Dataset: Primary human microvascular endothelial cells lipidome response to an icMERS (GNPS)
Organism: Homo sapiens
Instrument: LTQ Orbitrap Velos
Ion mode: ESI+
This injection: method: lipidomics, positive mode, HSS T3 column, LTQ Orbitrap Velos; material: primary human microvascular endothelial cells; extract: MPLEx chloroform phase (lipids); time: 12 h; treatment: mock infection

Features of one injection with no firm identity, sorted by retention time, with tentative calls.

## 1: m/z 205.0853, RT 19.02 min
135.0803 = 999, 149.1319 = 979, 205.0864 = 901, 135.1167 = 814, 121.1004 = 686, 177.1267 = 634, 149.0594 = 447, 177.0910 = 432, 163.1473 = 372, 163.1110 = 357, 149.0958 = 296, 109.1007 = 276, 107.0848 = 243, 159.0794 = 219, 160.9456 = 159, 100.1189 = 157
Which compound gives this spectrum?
Tentative composition C12H13O3+.

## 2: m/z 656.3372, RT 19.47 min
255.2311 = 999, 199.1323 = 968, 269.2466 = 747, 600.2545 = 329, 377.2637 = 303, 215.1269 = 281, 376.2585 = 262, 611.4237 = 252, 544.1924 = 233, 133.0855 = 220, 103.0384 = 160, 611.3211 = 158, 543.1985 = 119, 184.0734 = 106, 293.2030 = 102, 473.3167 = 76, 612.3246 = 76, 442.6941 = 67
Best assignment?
Low-mass fragments fit 133.0855 C6H13O3+, 103.0384 C4H7O3+. Commonly read as 133.0855 (polyethylene glycol unit), though other structures fit.

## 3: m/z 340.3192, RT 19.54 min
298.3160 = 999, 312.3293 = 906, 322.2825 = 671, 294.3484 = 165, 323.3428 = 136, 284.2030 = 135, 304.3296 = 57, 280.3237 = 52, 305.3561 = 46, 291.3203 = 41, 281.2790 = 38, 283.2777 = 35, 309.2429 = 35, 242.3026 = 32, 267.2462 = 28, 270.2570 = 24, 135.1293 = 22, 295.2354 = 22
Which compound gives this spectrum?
Tentative composition C21H42NO2+.

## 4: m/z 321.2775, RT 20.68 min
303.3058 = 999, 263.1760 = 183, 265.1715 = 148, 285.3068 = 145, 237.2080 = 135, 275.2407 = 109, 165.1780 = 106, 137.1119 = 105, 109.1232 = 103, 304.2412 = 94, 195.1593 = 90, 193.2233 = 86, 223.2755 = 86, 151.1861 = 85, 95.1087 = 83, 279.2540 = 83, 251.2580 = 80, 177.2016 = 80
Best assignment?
Tentative composition C21H37O2+. A better scan would help confirm this. Much of the strong signal is not assigned to this ion.

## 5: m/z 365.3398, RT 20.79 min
123.1165 = 999 C9H15+, 109.1007 = 656 C8H13+, 137.1321 = 356 C10H17+, 151.1477 = 353 C11H19+, 95.0849 = 343 C7H11+, 347.2954 = 342, 121.1007 = 201 C9H13+, 97.1007 = 201 C7H13+, 165.1632 = 197 C12H21+, 111.1163 = 193 C8H15+, 348.2884 = 190, 191.1786 = 169 C14H23+ (loss of C10H22O2), 149.1321 = 157 C11H17+, 135.1166 = 145 C10H15+, 307.2622 = 141 C20H35O2+ (loss of C4H10), 163.1478 = 130 C12H19+, 123.0801 = 130 C8H11O+, 137.0955 = 117 C9H13O+
What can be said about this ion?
Likely formula C24H44O2 ([M+H]+, ion C24H45O2+).

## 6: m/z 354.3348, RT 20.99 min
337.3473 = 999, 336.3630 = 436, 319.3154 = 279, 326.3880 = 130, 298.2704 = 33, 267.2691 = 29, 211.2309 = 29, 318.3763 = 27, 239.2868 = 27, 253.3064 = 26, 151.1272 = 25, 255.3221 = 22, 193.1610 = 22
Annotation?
Composition C22H44NO2+; not identified further. A better scan would help confirm this. Much of the strong signal is not assigned to this ion.

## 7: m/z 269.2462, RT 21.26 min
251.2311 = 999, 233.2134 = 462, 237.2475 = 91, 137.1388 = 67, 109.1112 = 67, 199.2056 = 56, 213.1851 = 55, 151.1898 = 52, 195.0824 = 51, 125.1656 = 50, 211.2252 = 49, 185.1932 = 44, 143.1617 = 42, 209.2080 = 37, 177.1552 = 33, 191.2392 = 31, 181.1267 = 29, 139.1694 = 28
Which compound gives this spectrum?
Tentative composition C17H33O2+. Much of the strong signal is not assigned to this ion.

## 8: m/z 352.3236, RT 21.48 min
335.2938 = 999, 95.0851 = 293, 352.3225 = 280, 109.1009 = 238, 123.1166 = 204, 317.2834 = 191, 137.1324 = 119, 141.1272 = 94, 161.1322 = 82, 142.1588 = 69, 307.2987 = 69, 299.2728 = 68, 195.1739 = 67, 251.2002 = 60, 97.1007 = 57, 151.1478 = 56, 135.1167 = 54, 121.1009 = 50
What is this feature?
Low-mass fragments fit 151.1478 C11H19+, 142.1588 C9H20N+, 141.1272 C9H17O+, 137.1324 C10H17+, 135.1167 C10H15+, 123.1166 C9H15+, 109.1009 C8H13+, 97.1007 C7H13+, 95.0851 C7H11+.

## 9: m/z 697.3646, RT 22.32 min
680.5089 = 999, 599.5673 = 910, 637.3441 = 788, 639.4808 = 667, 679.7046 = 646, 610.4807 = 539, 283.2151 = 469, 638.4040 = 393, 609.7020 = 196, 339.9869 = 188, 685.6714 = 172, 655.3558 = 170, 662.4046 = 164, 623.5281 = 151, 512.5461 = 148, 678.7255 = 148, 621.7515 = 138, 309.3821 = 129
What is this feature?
Mass differences fit C2H2O to 655.3558, C2H4O2 to 637.3441.

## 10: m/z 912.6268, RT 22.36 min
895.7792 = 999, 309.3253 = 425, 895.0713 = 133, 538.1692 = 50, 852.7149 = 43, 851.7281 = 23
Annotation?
Tentative composition C46H90NO16+. A better scan would help confirm this. Much of the strong signal is not assigned to this ion.

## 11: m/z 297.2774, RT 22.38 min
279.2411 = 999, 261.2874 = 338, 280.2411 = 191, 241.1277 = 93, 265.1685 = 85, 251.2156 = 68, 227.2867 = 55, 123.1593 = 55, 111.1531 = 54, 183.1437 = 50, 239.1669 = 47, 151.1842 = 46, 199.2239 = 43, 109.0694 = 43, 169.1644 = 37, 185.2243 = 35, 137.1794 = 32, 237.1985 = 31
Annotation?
Composition C19H37O2+; not identified further. A better scan would help confirm this. Much of the strong signal is not assigned to this ion.

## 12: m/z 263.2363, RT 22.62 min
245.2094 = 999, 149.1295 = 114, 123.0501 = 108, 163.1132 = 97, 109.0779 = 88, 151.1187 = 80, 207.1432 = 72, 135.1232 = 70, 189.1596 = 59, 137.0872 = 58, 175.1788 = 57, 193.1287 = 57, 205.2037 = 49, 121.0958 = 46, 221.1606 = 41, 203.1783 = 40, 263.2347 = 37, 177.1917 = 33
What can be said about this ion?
Composition C18H31O+; not identified further. A better scan would help confirm this. Much of the strong signal is not assigned to this ion.

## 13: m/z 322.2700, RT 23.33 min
322.2707 = 999 C18H37NNaO2+ (precursor), 209.1504 = 226 C11H22NaO2+ (loss of C7H15N), 220.1075 = 111, 109.1006 = 51 C8H13+, 304.1642 = 42, 123.1165 = 36 C9H15+ (loss of C9H22NNaO2), 95.0849 = 31 C7H11+, 210.1549 = 31, 304.3004 = 23, 135.1169 = 23 C10H15+ (loss of C8H22NNaO2), 294.3147 = 20, 111.0798 = 19 C7H11O+, 121.0644 = 18, 107.0852 = 16 C8H11+, 111.1166 = 16 C8H15+, 238.1179 = 15, 149.1323 = 15 C11H17+ (loss of C7H20NNaO2), 123.0805 = 14 C8H11O+ (loss of C10H26NNaO)
Best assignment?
[M+Na]+ of C18H37NO2; a weak lead is Palmitoylethanolamide, CCCCCCCCCCCCCCCC(=O)NCCO or something close to it. This ion alone may not settle the call.

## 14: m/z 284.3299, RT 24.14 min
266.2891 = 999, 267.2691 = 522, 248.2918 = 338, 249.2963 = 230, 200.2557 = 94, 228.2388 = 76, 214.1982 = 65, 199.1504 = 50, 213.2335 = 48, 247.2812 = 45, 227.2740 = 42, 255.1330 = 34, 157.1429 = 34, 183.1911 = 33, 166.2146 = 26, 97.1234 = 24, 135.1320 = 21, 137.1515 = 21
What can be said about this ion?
Tentative composition C19H42N+. Much of the strong signal is not assigned to this ion.

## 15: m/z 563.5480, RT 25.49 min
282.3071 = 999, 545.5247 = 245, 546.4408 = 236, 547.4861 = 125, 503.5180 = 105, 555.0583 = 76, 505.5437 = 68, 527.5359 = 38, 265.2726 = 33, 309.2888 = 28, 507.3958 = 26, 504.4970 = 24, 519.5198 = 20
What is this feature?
Tentative composition C36H71N2O2+. A better scan would help confirm this. Much of the strong signal is not assigned to this ion.

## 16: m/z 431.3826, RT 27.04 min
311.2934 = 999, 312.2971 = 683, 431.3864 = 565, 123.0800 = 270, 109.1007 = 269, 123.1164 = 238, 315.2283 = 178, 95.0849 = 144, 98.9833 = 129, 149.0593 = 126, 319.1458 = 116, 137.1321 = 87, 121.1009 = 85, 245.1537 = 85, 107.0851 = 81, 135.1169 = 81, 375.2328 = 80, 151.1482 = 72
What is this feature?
Low-mass fragments fit 151.1482 C11H19+, 137.1321 C10H17+, 135.1169 C10H15+, 123.1164 C9H15+, 123.0800 C8H11O+, 121.1009 C9H13+, 109.1007 C8H13+, 107.0851 C8H11+, 95.0849 C7H11+.

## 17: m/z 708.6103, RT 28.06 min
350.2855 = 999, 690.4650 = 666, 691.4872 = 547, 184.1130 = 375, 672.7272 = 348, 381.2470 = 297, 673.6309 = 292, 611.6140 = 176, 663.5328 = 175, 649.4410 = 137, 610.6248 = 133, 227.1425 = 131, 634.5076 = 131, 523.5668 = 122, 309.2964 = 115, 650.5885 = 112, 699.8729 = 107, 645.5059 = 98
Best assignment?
Tentative composition C43H82NO6+. A better scan would help confirm this.

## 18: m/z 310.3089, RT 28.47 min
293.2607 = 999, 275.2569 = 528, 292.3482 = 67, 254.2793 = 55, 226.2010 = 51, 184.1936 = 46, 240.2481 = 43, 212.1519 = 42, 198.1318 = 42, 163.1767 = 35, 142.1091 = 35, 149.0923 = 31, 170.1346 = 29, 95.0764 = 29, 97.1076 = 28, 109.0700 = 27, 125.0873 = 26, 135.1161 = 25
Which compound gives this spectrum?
Tentative composition C20H40NO+. This ion alone may not settle the call. Much of the strong signal is not assigned to this ion.

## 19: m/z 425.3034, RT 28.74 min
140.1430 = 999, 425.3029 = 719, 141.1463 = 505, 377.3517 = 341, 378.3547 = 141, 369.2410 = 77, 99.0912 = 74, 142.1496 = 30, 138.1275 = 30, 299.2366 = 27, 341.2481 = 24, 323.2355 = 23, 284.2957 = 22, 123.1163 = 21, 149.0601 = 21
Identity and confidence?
Low-mass fragments fit 140.1430 C9H18N+, 99.0912 C5H11N2+.

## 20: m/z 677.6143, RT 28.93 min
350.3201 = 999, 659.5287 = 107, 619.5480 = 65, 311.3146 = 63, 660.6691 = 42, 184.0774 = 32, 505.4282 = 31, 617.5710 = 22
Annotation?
Tentative composition C40H82N2NaO4+. This ion alone may not settle the call.

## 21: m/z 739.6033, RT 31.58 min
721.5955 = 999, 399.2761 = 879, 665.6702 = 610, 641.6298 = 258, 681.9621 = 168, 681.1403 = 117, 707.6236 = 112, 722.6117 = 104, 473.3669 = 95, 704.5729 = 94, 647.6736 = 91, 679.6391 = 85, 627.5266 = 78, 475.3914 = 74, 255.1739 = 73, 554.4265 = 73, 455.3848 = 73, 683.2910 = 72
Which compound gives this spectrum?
Mass differences fit H2O to 721.5955, H3PO4 to 641.6298.

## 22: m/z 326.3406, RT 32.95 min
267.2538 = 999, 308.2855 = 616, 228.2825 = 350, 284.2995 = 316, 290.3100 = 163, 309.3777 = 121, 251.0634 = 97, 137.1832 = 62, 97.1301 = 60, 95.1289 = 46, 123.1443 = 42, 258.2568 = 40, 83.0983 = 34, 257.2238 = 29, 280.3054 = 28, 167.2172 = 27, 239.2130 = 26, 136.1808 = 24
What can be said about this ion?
Tentative composition C21H44NO+.

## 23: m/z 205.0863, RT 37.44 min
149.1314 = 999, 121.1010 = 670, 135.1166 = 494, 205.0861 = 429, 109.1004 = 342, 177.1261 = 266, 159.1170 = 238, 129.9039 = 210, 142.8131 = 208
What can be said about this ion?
No annotation.

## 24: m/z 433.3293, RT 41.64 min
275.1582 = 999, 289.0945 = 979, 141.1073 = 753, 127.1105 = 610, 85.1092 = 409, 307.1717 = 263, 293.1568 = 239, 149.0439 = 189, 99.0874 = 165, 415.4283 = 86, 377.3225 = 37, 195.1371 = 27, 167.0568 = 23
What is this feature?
Tentative composition C27H45O4+. Much of the strong signal is not assigned to this ion.

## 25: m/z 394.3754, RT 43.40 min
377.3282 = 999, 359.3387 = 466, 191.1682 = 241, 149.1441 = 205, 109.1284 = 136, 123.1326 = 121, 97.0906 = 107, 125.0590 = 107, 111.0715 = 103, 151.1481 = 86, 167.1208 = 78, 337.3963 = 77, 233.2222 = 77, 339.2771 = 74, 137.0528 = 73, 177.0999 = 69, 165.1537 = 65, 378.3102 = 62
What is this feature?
Mass differences fit H2O + NH3 to 359.3387. Low-mass fragments fit 151.1481 C11H19+.
